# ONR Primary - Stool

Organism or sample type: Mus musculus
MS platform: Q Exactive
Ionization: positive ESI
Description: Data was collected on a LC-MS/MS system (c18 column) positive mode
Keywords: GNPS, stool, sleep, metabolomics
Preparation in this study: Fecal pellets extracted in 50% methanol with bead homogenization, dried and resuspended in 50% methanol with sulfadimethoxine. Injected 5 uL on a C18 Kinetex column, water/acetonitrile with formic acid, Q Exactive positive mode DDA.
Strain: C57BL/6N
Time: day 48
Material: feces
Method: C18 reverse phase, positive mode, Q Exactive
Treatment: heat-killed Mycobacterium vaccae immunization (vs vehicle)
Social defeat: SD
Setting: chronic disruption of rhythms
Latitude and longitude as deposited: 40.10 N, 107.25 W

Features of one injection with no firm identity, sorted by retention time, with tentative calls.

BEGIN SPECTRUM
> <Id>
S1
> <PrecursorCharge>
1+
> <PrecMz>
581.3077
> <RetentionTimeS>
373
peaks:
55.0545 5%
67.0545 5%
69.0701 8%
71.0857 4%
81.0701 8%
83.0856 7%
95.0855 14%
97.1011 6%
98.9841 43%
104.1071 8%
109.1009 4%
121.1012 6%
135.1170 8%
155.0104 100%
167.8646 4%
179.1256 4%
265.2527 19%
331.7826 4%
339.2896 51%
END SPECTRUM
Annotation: A weak lead: LPI 18:1, C27H51O12P, [M+H-H2O]+.
Peak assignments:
  55.0545 = C4H7+
  67.0545 = C5H7+
  69.0701 = C5H9+
  81.0701 = C6H9+
  83.0856 = C6H11+
  95.0855 = C7H11+
  97.1011 = C7H13+
  98.9841 = H4O4P+
  109.1009 = C8H13+
  121.1012 = C9H13+
  135.1170 = C10H15+
  155.0104 = C3H8O5P+
  265.2527 = C18H33O+
  339.2896 = C21H39O3+

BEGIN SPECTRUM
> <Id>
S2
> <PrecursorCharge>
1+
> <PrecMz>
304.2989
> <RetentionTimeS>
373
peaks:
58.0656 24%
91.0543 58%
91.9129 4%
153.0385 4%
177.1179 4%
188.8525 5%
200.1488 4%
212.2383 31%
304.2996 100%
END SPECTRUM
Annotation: Ion formula probably C21H38N+. The call may need more than this one scan.
Peak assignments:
  58.0656 = C3H8N+
  91.0543 = C7H7+
  304.2996 = C21H38N+ (precursor)
Ranked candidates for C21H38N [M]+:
  Benzododecinium, CCCCCCCCCCCC[N+](C)(C)Cc1ccccc1, p=0.47
  something else, p=0.53

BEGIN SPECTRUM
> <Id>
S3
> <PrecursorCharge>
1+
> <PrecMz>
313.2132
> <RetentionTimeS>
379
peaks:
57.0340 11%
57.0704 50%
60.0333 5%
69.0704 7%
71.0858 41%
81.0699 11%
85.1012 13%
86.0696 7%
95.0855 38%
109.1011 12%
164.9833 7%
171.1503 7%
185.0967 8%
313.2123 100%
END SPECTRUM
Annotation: Ion formula probably C16H29N2O4+.
Peak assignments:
  57.0340 = C3H5O+
  57.0704 = C4H9+
  69.0704 = C5H9+
  71.0858 = C5H11+
  81.0699 = C6H9+
  85.1012 = C6H13+
  95.0855 = C7H11+
  109.1011 = C8H13+
  185.0967 = C13H13O+
  313.2123 = C16H29N2O4+ (precursor)

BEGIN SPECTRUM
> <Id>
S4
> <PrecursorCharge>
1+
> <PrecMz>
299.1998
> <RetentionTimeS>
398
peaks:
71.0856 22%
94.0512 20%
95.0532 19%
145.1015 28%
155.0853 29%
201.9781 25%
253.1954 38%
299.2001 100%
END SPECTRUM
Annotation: Ion formula probably C20H27O2+.
Peak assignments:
  71.0856 = C5H11+
  145.1015 = C11H13+
  155.0853 = C12H11+
  253.1954 = C19H25+ (CH2O2 lost)
  299.2001 = C20H27O2+ (precursor)
Ranked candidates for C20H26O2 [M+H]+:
  CC12CCC3C4C=CC(CO)=CC4=CCC3C1CCC2C=O, p=0.11
  something else, p=0.89

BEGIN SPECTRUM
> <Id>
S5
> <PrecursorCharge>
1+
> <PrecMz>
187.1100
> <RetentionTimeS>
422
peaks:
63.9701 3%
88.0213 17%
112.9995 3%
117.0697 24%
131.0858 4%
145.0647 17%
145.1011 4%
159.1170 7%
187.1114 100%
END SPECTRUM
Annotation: Likely formula C13H14O ([M+H]+, ion C13H15O+).
Peak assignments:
  117.0697 = C9H9+ (C4H6O lost)
  131.0858 = C10H11+ (C3H4O lost)
  145.0647 = C10H9O+ (C3H6 lost)
  145.1011 = C11H13+ (C2H2O lost)
  159.1170 = C12H15+ (CO lost)
  187.1114 = C13H15O+ (precursor)

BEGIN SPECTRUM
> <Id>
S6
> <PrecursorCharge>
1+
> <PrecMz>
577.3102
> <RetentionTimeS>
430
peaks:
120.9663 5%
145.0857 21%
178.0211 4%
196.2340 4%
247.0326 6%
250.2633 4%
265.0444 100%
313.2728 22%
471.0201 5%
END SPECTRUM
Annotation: Ion formula probably C26H51NaO10P+.
Peak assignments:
  145.0857 = C7H13O3+
  265.0444 = C7H15NaO7P+
  313.2728 = C19H37O3+

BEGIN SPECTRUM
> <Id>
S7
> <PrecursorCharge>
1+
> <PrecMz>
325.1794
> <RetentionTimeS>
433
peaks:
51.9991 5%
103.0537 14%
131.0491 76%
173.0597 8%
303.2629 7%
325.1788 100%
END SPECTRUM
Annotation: Ion formula probably C21H25O3+.
Peak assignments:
  103.0537 = C8H7+
  131.0491 = C9H7O+
  173.0597 = C11H9O2+
  325.1788 = C21H25O3+ (precursor)
Ranked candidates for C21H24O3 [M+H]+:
  2-(4-tert-butylphenoxy)ethyl 3-phenylprop-2-enoate, CC(C)(C)c1ccc(OCCOC(=O)C=Cc2ccccc2)cc1, p=0.12
  1-[4-(6-hydroxyhexoxy)phenyl]-3-phenylprop-2-en-1-one, O=C(C=Cc1ccccc1)c1ccc(OCCCCCCO)cc1, p=0.06
  CCCCOC1C=C(C=CC(=O)C=Cc2cccc(O)c2)C=CC1, p=0.05
  something else, p=0.77

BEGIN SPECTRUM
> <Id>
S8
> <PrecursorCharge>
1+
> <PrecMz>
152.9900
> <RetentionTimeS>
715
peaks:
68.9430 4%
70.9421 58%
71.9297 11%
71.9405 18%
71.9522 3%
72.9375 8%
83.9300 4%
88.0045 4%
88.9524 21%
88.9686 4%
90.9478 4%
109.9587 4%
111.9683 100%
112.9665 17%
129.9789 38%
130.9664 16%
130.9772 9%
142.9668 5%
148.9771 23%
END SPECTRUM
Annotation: Reads as inorganic or metal-containing ion.
